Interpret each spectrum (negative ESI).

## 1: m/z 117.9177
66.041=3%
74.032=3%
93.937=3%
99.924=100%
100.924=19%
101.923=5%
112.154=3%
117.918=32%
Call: Reads as inorganic or metal-containing ion. A better scan would help confirm this. The spectrum may be mixed. Retention 26.2 min. CE 21.5.

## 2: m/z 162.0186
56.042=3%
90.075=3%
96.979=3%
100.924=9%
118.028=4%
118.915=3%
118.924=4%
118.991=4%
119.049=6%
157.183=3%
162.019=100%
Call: Reads as inorganic or metal-containing ion. A better scan would help confirm this. The spectrum may be mixed. Retention 26.2 min. CE 21.5.

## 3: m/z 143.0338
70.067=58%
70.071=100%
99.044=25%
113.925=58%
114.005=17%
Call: Reads as inorganic or metal-containing ion. A better scan would help confirm this. The spectrum may be mixed. Retention 26.2 min. CE 21.5.

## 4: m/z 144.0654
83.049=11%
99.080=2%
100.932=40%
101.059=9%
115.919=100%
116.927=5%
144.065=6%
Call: Reads as inorganic or metal-containing ion. Retention 26.2 min. CE 21.5.

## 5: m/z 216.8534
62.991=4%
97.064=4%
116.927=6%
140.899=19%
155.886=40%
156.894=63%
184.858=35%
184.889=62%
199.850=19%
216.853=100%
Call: Reads as inorganic or metal-containing ion. The spectrum may be mixed. Retention 26.2 min. CE 21.5.

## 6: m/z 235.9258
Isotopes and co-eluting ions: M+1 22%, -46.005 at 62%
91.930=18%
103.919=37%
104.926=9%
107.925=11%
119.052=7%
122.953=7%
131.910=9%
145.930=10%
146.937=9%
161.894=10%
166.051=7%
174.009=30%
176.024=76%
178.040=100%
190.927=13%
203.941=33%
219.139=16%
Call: Reads as inorganic or metal-containing ion. Retention 26.2 min. CE 21.5.

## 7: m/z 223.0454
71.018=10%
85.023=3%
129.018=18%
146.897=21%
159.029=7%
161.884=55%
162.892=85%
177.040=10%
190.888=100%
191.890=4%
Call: Reads as inorganic or metal-containing ion. The spectrum may be mixed. Retention 26.2 min. CE 21.5.

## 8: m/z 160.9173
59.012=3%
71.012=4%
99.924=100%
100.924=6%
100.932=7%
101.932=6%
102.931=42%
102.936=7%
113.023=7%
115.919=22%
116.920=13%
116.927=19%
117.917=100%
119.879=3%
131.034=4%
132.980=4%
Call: Reads as inorganic or metal-containing ion. The spectrum may be mixed. Retention 26.2 min. CE 21.5.

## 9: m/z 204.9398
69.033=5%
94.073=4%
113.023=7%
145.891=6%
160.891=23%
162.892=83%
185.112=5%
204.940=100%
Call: Reads as inorganic or metal-containing ion. Retention 26.2 min. CE 21.5.

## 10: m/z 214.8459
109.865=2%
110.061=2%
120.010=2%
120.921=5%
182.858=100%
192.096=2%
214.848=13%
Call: Reads as inorganic or metal-containing ion. The spectrum may be mixed. Retention 26.2 min. CE 21.5.

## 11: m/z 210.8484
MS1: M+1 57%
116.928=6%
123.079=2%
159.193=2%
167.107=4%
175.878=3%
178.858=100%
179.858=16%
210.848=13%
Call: Reads as inorganic or metal-containing ion. Retention 26.2 min. CE 21.5.

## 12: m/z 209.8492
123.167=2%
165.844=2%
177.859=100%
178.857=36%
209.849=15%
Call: Reads as inorganic or metal-containing ion. Retention 26.2 min. CE 21.5.

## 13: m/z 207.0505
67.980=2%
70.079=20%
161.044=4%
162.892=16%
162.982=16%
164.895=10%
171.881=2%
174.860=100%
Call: Reads as inorganic or metal-containing ion. The spectrum may be mixed. Retention 26.2 min. CE 21.5.

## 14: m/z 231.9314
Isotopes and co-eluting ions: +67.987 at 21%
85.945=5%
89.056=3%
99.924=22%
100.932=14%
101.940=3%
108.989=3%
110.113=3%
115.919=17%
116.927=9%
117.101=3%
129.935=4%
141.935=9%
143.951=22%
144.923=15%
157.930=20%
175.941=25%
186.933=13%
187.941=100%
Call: Reads as inorganic or metal-containing ion. Retention 26.2 min. CE 21.5.

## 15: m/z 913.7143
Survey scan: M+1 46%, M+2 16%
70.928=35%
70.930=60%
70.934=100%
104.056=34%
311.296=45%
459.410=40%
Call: Tentative composition C56H97O9-. A better scan would help confirm this. Much of the strong signal is not assigned to this ion. Retention 26.2 min. CE 21.5.

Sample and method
Organism: Solanum lycopersicum
MS platform: Thermo Q Exactive Plus Orbitrap
Preparation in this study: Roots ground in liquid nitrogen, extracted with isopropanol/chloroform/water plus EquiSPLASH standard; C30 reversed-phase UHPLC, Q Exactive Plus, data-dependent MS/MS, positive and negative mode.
Sample: treatment: hypoxia (48 h waterlogging); extract: isopropanol/chloroform/methanol lipid extraction; method: C30 reversed phase, negative mode; material: roots; strain: Moneymaker
Study: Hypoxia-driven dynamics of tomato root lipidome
